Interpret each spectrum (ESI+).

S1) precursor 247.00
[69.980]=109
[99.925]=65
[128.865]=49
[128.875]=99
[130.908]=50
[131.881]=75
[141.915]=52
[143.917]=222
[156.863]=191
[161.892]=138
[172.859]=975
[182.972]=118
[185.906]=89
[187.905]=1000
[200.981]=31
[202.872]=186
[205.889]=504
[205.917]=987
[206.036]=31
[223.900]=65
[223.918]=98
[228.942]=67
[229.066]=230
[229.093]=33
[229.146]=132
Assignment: Likely inorganic or metal-containing ion. Retention time: 52 s.

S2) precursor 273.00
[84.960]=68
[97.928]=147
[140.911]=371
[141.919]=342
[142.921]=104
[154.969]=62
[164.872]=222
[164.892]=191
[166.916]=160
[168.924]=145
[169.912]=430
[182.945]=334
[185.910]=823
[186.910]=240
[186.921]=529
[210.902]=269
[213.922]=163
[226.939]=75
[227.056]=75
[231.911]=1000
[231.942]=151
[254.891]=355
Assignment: Likely inorganic or metal-containing ion. A better scan would help confirm this. Retention time: 52 s.

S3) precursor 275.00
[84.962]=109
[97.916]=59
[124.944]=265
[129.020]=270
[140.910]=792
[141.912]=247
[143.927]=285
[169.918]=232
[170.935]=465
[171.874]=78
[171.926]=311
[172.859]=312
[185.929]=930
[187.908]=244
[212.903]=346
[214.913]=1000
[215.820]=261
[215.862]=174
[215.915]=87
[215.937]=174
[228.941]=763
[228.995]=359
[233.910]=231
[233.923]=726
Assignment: Likely inorganic or metal-containing ion. A better scan would help confirm this. Retention time: 52 s.

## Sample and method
Organism: Mus musculus
MS platform: ABI Sciex 5600 TripleTOF
Material: serum
Genotype: wild type
Treatment: none (chow diet)
Sample: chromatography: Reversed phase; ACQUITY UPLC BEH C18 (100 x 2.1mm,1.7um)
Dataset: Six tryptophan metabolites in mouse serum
